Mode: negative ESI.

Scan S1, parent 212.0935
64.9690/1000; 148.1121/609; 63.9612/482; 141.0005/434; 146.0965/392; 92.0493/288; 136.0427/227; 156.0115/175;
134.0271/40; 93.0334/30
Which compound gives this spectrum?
Small ions: 148.1121 C10H14N-, 146.0965 C10H12N-, 92.0493 C6H6N-. Formula: undetermined. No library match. The spectrum may be mixed. Retention time: 7.1 min. CE 35.

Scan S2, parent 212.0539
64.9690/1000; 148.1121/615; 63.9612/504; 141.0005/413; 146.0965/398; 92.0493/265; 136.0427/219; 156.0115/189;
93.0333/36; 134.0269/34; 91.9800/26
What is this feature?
Small ions: 92.0493 C6H6N-. Formula: undetermined. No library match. The spectrum may be mixed. Retention time: 7.3 min. CE 35.

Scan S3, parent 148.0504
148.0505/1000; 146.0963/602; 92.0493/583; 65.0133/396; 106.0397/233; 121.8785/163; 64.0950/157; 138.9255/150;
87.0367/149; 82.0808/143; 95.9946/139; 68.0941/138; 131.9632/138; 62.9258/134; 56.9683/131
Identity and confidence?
Mass differences fit C2H2O to 106.0397. Small ions: 106.0397 C5H4N3-, 92.0493 C6H6N-. Formula: undetermined. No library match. The spectrum may be mixed. Retention time: 7.4 min. CE 35.

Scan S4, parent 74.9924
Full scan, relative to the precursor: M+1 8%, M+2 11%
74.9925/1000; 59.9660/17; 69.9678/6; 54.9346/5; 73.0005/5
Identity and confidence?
Likely inorganic or metal-containing ion. Estimated probability 0.65. Retention time: 8.0 min. CE 35.

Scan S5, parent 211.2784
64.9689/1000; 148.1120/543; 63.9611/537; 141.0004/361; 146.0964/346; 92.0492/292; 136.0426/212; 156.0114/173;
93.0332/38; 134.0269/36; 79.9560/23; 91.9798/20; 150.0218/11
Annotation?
Formula: undetermined. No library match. Retention time: 8.6 min. CE 35.

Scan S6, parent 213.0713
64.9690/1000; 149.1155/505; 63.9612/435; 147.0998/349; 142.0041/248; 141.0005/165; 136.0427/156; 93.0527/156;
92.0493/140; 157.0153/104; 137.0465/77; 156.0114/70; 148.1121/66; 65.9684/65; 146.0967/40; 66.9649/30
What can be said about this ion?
Formula: undetermined. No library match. The spectrum may be mixed. Retention time: 8.8 min. CE 35.

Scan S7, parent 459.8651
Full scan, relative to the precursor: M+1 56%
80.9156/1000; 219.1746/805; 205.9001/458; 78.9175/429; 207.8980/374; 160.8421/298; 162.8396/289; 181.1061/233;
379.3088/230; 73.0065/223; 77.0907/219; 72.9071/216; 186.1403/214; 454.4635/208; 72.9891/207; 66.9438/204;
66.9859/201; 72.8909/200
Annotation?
Likely inorganic or metal-containing ion. Estimated probability 0.65. Retention time: 9.6 min. CE 35.

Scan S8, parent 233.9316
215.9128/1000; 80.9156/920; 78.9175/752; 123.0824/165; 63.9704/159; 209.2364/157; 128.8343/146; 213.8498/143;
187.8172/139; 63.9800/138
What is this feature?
Likely inorganic or metal-containing ion. Estimated probability 0.65. Retention time: 9.7 min. CE 35.

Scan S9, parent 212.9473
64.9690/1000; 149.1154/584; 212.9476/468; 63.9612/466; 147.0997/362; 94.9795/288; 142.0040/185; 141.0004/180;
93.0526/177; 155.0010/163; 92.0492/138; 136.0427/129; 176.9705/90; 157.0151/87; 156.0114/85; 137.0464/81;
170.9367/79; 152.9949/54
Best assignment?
Formula: undetermined. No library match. The spectrum may be mixed. Retention time: 9.8 min. CE 35.

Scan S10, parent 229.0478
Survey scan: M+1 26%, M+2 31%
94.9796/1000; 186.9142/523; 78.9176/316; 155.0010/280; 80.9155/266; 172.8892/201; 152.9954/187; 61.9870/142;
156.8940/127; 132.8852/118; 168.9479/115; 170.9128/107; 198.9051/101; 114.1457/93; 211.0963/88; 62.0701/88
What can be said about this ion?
Likely inorganic or metal-containing ion. Estimated probability 0.65. Retention time: 9.8 min. CE 35.

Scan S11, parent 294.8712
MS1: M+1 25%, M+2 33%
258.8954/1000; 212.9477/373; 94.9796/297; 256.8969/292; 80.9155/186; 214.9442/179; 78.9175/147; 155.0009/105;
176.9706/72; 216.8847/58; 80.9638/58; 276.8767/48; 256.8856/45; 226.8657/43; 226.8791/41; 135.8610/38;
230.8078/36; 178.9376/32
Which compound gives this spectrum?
Likely inorganic or metal-containing ion. Estimated probability 0.65. Retention time: 9.8 min. CE 35.

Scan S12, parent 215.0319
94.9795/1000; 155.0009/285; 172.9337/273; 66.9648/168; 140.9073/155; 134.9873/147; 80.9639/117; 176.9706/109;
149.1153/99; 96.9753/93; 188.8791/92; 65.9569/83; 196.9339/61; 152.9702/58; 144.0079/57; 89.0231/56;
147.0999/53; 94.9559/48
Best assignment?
Likely inorganic or metal-containing ion. Estimated probability 0.80. The spectrum may be mixed. Retention time: 10.0 min. CE 35.

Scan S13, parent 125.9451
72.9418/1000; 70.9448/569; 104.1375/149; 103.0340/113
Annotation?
Likely inorganic or metal-containing ion. Estimated probability 0.65. Retention time: 10.8 min. CE 35.

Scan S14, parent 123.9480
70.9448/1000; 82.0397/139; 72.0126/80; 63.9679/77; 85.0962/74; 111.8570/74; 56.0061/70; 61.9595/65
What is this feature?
Likely inorganic or metal-containing ion. Estimated probability 0.65. Retention time: 10.8 min. CE 35.

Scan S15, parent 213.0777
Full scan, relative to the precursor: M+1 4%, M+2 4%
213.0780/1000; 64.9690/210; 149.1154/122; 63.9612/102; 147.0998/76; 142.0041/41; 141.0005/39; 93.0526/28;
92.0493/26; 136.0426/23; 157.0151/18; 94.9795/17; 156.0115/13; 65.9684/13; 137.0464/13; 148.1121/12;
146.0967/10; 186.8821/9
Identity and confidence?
Small ions: 148.1121 C10H14N-, 92.0493 C6H6N-. Formula: undetermined. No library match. Retention time: 10.8 min. CE 35.

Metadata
Instrument: Q Exactive
Study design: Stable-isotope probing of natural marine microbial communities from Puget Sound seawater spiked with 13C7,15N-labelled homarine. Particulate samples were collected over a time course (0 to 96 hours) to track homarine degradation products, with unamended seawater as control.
This injection: dose: 90 nM; material: marine particulate matter on filter; treatment: 13C7,15N-labelled homarine; method: HILIC negative mode DDA; setting: Puget Sound seawater, 8 m depth, summer; time: 96 hours; latitude and longitude as deposited: 48.15 N, 123.01 W
Data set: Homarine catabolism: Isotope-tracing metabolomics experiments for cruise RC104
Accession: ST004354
